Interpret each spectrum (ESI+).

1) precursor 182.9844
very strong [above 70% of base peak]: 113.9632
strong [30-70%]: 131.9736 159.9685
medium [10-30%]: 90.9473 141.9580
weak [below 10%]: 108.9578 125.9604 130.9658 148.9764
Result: Reads as iron adduct ion (FeC5H7N2O2+). RT = 0.5 min

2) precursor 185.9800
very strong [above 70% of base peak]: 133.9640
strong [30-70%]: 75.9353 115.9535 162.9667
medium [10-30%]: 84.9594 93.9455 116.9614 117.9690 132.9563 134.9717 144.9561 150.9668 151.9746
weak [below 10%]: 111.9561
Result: Reads as inorganic or metal-containing ion. RT = 0.6 min

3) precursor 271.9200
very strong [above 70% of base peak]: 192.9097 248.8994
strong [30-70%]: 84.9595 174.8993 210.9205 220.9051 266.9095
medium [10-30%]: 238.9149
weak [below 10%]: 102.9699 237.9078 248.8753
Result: Reads as inorganic or metal-containing ion. RT = 0.6 min

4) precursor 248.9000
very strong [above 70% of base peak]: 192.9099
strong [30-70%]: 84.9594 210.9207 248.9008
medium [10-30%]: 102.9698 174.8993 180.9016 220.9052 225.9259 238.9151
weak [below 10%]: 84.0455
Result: Reads as inorganic or metal-containing ion. RT = 0.6 min

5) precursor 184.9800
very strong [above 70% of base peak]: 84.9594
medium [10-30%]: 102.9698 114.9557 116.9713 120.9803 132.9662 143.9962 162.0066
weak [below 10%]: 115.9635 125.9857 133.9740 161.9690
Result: Reads as inorganic or metal-containing ion. RT = 0.6 min

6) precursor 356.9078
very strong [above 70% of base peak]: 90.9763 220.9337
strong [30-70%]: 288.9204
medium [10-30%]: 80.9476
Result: Reads as inorganic or metal-containing ion. A better scan would help confirm this. RT = 0.6 min

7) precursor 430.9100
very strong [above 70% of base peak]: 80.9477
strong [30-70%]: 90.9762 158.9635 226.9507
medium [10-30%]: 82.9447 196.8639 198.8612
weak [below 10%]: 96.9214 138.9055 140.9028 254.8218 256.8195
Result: Reads as inorganic or metal-containing ion. RT = 0.6 min

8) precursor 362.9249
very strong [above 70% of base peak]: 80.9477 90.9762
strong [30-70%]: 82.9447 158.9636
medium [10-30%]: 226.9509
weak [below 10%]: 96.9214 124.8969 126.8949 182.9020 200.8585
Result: Reads as inorganic or metal-containing ion. RT = 0.6 min

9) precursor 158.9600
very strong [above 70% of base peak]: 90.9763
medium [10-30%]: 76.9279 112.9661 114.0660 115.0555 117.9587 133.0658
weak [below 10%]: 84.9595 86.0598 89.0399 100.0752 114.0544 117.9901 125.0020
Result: Reads as inorganic or metal-containing ion. A better scan would help confirm this. RT = 0.6 min

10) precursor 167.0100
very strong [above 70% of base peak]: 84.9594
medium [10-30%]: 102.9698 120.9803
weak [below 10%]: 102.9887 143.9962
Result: Reads as calcium adduct ion (CaC3H8N2O2Na+). RT = 0.7 min

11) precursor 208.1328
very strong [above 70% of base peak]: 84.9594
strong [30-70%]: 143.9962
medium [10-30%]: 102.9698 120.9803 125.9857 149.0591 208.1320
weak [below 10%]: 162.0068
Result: Best ion formula, uncertain: C12H18NO2+. Much of the strong signal is not assigned to this ion. RT = 0.7 min

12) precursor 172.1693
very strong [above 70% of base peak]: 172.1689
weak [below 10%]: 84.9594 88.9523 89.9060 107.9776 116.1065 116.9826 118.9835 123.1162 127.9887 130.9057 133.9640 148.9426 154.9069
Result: Mass differences fit C4H8 to 116.1065. Low-mass fragments fit 116.1065 C6H14NO+. Formula: undetermined. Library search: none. RT = 0.7 min

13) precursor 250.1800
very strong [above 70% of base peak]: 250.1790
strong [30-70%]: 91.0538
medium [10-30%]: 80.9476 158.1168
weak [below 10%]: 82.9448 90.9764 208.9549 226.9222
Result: Likely formula C15H24NO2 ([M]+, ion C15H24NO2+). A better scan would help confirm this. RT = 0.7 min.
Fragment ions: 250.1790 C15H24NO2+ (precursor); 158.1168 C8H16NO2+ loss of C7H8; 91.0538 C7H7+
Structure candidates, most likely first: C[N+](C)(CCCCCC(=O)O)Cc1ccccc1 as [M]+ (in silico), p=17%; 8-(benzylamino)octanoic acid, O=C(O)CCCCCCCNCc1ccccc1 as [M+H]+, p=3%; other, p=80%

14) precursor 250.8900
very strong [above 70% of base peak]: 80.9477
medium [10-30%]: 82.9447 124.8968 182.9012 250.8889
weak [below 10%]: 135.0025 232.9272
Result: Reads as inorganic or metal-containing ion. RT = 0.7 min

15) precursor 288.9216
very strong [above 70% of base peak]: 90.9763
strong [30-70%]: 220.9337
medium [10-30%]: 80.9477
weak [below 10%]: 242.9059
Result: Reads as inorganic or metal-containing ion. RT = 0.7 min

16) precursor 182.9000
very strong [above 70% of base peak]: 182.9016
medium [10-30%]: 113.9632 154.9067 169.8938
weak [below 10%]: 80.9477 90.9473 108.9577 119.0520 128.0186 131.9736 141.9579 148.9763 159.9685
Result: Reads as inorganic or metal-containing ion. RT = 0.7 min

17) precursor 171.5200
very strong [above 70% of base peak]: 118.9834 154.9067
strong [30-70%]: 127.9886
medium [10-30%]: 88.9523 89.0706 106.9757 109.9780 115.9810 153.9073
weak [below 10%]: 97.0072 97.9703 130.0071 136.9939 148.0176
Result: Reads as inorganic or metal-containing ion. RT = 0.7 min

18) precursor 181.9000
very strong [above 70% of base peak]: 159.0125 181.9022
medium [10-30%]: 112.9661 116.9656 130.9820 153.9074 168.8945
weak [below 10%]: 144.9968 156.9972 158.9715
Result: Reads as inorganic or metal-containing ion. RT = 0.7 min

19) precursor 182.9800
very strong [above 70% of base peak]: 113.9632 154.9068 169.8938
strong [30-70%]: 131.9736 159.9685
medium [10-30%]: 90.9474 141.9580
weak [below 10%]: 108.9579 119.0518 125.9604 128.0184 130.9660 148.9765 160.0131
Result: Reads as inorganic or metal-containing ion. RT = 0.7 min

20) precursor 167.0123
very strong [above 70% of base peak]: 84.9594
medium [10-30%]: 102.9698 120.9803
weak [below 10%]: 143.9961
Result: Reads as inorganic or metal-containing ion. RT = 0.7 min

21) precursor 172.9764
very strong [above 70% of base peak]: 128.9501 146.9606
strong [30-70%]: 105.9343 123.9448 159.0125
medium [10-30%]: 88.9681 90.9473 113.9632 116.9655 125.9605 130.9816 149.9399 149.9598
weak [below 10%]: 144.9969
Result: Reads as inorganic or metal-containing ion. RT = 0.8 min

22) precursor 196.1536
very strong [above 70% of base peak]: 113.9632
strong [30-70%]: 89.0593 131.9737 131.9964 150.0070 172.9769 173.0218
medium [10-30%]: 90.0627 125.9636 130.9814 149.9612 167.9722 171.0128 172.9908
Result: Best ion formula, uncertain: C8H22NO4+. A better scan would help confirm this. Much of the strong signal is not assigned to this ion. RT = 1.0 min

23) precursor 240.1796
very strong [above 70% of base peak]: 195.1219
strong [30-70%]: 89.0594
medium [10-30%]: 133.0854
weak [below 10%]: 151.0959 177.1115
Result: Likely 3,6,9,12-Tetraoxatetradecan-1-ol, CCOCCOCCOCCOCCO (C10H22O5, [M+NH4]+). Class: Organooxygen compounds. RT = 1.2 min.
Fragment ions: 195.1219 C8H19O5+ loss of C2H7N; 177.1115 C8H17O4+ loss of C2H9NO; 151.0959 C6H15O4+ (piece *OCCOCCOCCO); 89.0594 C4H9O2+
Structure candidates for C10H22O5 [M+NH4]+, most likely first: 3,6,9,12-Tetraoxatetradecan-1-ol, CCOCCOCCOCCOCCO, p=73%; other, p=27%

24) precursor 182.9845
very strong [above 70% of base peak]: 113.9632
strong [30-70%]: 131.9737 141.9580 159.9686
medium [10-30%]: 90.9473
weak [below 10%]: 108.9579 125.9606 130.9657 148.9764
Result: Reads as inorganic or metal-containing ion. RT = 1.3 min

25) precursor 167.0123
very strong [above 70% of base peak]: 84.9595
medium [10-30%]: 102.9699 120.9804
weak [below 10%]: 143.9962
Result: Reads as inorganic or metal-containing ion. RT = 1.4 min

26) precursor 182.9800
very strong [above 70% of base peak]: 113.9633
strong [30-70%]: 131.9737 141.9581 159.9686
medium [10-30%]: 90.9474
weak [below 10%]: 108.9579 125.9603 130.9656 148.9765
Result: Reads as inorganic or metal-containing ion. RT = 1.6 min

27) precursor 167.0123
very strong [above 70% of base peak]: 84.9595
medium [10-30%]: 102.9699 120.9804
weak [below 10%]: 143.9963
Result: Reads as inorganic or metal-containing ion. RT = 2.0 min

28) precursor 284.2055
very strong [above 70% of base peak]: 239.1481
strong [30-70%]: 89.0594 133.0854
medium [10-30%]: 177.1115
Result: Tentatively 3,6,9,12,15-Pentaoxaheptadecan-1-ol, CCOCCOCCOCCOCCOCCO (C12H26O6, [M+NH4]+). Class: Organooxygen compounds. RT = 2.3 min.
Fragment ions: 239.1481 C10H23O6+ loss of C2H7N; 133.0854 C6H13O3+; 89.0594 C4H9O2+
Structure candidates for C12H26O6 [M+NH4]+, most likely first: 3,6,9,12,15-Pentaoxaheptadecan-1-ol, CCOCCOCCOCCOCCOCCO, p=55%; other, p=45%

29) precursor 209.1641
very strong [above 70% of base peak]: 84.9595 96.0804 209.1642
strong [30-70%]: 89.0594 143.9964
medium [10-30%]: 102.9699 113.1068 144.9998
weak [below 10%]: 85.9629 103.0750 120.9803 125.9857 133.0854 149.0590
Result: Ion formula C12H21N2O+; adduct and structure open. Another ion of the same compound would help confirm this. RT = 2.4 min

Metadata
Source given for the study: environmental samples
MS platform: Q Exactive
Preparation in this study: Soil water solid phase extraction (PPL), eluted with methanol; reverse phase C18 LC-MS/MS, Q Exactive, positive electrospray.
Method: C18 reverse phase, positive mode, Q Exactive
Setting: Amazon rain-forest soil
Extract: solid phase extraction (PPL), methanol
Material: soil dissolved organic matter
Project: Soil DOM
Keywords: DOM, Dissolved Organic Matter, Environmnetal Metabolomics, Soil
